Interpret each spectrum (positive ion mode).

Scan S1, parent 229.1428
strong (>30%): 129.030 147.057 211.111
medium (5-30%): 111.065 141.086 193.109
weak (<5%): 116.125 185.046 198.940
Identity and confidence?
Best ion formula, uncertain: C12H21O4+. This scan alone may not settle the call. Some main peaks are unassigned, so the spectrum may be mixed. Eluted at 522 s.

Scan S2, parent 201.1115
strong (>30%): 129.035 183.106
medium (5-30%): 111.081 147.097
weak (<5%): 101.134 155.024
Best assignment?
Best ion formula, uncertain: C10H17O4+. This scan alone may not settle the call. Some main peaks are unassigned, so the spectrum may be mixed. Eluted at 390 s.

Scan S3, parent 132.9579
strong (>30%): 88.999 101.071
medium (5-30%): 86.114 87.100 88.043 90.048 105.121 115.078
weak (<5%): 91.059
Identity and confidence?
Likely inorganic or metal-containing ion. This scan alone may not settle the call. Eluted at 504 s.

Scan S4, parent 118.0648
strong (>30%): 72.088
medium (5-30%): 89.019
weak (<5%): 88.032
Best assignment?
Best ion formula, uncertain: C8H8N+. This scan alone may not settle the call. Some main peaks are unassigned, so the spectrum may be mixed. Eluted at 528 s.

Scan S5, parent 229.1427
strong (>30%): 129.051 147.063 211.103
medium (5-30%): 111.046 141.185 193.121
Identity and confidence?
Ion formula C12H21O4+; adduct and structure open. This scan alone may not settle the call. Some main peaks are unassigned, so the spectrum may be mixed. Eluted at 466 s.

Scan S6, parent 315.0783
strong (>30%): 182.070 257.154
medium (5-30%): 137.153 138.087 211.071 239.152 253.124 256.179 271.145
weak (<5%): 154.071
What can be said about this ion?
Best ion formula, uncertain: C10H16N2NaO8+. This scan alone may not settle the call. Some main peaks are unassigned, so the spectrum may be mixed. Eluted at 158 s.

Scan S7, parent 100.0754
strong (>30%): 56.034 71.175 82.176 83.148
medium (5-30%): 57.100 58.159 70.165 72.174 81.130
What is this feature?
Best ion formula, uncertain: C5H10NO+. This scan alone may not settle the call. Some main peaks are unassigned, so the spectrum may be mixed. Eluted at 512 s.

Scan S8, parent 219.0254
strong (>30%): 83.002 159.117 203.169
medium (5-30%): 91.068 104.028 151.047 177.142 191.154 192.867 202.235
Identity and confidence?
Likely inorganic or metal-containing ion. This scan alone may not settle the call. Eluted at 114 s.

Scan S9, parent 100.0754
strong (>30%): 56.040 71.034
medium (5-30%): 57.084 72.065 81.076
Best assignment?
Best ion formula, uncertain: C5H10NO+. Some main peaks are unassigned, so the spectrum may be mixed. Eluted at 508 s.

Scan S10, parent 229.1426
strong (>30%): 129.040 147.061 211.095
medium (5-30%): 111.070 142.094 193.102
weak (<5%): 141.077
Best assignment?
Ion formula C12H21O4+; adduct and structure open. This scan alone may not settle the call. Some main peaks are unassigned, so the spectrum may be mixed. Eluted at 296 s.

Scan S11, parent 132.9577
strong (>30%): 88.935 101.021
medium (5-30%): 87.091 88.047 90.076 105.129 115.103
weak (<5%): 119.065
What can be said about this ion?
Likely inorganic or metal-containing ion. This scan alone may not settle the call. Eluted at 547 s.

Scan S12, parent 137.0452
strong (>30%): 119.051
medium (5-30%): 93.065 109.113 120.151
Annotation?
Best ion formula, uncertain: C4H9O5+. This scan alone may not settle the call. Some main peaks are unassigned, so the spectrum may be mixed. Eluted at 218 s.

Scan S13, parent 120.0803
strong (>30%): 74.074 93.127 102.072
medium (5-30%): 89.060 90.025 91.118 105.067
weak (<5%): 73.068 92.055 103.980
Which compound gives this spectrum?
Best ion formula, uncertain: C8H10N+. This scan alone may not settle the call. Some main peaks are unassigned, so the spectrum may be mixed. Eluted at 468 s.

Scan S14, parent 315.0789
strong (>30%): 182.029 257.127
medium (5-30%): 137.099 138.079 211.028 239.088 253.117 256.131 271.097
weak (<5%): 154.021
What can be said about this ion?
Best ion formula, uncertain: C10H16N2NaO8+. This scan alone may not settle the call. Some main peaks are unassigned, so the spectrum may be mixed. Eluted at 296 s.

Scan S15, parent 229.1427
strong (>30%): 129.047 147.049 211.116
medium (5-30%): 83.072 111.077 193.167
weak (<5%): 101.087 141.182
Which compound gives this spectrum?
Best ion formula, uncertain: C12H21O4+. This scan alone may not settle the call. Some main peaks are unassigned, so the spectrum may be mixed. Eluted at 426 s.

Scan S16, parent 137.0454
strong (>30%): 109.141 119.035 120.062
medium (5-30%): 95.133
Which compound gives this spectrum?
Best ion formula, uncertain: C5H5N4O+. This scan alone may not settle the call. Some main peaks are unassigned, so the spectrum may be mixed. Eluted at 197 s.

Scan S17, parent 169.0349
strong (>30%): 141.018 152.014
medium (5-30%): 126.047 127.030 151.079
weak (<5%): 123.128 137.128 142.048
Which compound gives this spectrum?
Likely Uric acid, O=c1[nH]c(=O)c2[nH]c(O)nc2[nH]1 (C5H4N4O3, [M+H]+). This scan alone may not settle the call. Eluted at 217 s.
Chance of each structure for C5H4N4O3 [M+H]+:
- 74% Uric acid, O=c1[nH]c(=O)c2[nH]c(O)nc2[nH]1
- 26% none of these

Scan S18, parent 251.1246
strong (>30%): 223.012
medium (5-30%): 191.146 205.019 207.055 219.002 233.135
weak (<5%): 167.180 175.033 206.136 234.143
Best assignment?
Best ion formula, uncertain: C12H20NaO4+. Another ion of the same compound would help confirm this. Some main peaks are unassigned, so the spectrum may be mixed. Eluted at 522 s.

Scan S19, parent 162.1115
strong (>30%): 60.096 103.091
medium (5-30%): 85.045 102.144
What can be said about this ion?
Best ion formula, uncertain: C7H16NO3+. This scan alone may not settle the call. Some main peaks are unassigned, so the spectrum may be mixed. Eluted at 116 s.

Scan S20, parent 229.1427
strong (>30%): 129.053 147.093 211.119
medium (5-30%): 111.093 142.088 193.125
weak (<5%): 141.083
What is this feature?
Best ion formula, uncertain: C12H21O4+. This scan alone may not settle the call. Some main peaks are unassigned, so the spectrum may be mixed. Eluted at 356 s.

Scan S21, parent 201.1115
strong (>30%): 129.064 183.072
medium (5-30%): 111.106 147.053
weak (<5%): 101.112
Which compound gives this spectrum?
Best ion formula, uncertain: C10H17O4+. This scan alone may not settle the call. Some main peaks are unassigned, so the spectrum may be mixed. Eluted at 427 s.

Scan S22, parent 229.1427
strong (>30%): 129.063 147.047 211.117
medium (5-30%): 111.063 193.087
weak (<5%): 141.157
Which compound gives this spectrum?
Best ion formula, uncertain: C12H21O4+. This scan alone may not settle the call. Some main peaks are unassigned, so the spectrum may be mixed. Eluted at 390 s.

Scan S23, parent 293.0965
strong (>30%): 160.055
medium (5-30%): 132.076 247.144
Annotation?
Best ion formula, uncertain: C10H17N2O8+. This scan alone may not settle the call. Some main peaks are unassigned, so the spectrum may be mixed. Eluted at 121 s.

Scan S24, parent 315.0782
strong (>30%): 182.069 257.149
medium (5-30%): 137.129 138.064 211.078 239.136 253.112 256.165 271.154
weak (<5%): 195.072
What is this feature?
Best ion formula, uncertain: C10H16N2NaO8+. This scan alone may not settle the call. Some main peaks are unassigned, so the spectrum may be mixed. Eluted at 115 s.

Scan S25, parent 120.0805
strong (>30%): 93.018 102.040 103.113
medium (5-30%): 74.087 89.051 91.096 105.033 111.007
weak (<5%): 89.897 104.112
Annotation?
Best ion formula, uncertain: C8H10N+. This scan alone may not settle the call. Some main peaks are unassigned, so the spectrum may be mixed. Eluted at 502 s.

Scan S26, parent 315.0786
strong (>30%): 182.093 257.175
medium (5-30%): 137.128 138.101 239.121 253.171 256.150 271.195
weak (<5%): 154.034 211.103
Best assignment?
Best ion formula, uncertain: C10H16N2NaO8+. This scan alone may not settle the call. Some main peaks are unassigned, so the spectrum may be mixed. Eluted at 257 s.

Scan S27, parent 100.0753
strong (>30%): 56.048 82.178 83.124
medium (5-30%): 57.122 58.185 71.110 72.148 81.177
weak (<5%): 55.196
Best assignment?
Best ion formula, uncertain: C5H10NO+. Some main peaks are unassigned, so the spectrum may be mixed. Eluted at 511 s.

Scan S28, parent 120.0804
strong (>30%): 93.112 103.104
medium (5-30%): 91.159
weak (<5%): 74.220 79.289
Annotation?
Best ion formula, uncertain: C8H10N+. This scan alone may not settle the call. Some main peaks are unassigned, so the spectrum may be mixed. Eluted at 482 s.

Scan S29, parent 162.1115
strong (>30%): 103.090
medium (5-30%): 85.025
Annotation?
Best ion formula, uncertain: C7H16NO3+. This scan alone may not settle the call. Some main peaks are unassigned, so the spectrum may be mixed. Eluted at 130 s.

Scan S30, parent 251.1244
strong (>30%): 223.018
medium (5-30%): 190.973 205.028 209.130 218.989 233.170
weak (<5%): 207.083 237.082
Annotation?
Best ion formula, uncertain: C12H20NaO4+. Another ion of the same compound would help confirm this. Some main peaks are unassigned, so the spectrum may be mixed. Eluted at 547 s.

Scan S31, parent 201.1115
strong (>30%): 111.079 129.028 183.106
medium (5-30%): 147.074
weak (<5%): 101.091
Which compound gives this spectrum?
Best ion formula, uncertain: C10H17O4+. This scan alone may not settle the call. Some main peaks are unassigned, so the spectrum may be mixed. Eluted at 304 s.

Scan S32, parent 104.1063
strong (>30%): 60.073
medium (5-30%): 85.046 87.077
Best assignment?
Ion formula C5H14NO+; adduct and structure open. This scan alone may not settle the call. Some main peaks are unassigned, so the spectrum may be mixed. Eluted at 113 s.

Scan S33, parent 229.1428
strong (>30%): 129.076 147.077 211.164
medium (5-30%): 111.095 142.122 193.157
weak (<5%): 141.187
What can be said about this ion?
Best ion formula, uncertain: C12H21O4+. This scan alone may not settle the call. Some main peaks are unassigned, so the spectrum may be mixed. Eluted at 335 s.

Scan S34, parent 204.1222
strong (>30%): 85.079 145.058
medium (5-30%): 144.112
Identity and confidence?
Best ion formula, uncertain: C9H18NO4+. This scan alone may not settle the call. Some main peaks are unassigned, so the spectrum may be mixed. Eluted at 119 s.

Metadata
Instrument: LTQ Orbitrap Velos (Thermo Scientific)
Preparation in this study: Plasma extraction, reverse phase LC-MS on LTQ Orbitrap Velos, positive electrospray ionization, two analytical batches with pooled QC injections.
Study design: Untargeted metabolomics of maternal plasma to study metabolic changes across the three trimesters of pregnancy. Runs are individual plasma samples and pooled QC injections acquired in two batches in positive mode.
Run type: pooled QC
Study: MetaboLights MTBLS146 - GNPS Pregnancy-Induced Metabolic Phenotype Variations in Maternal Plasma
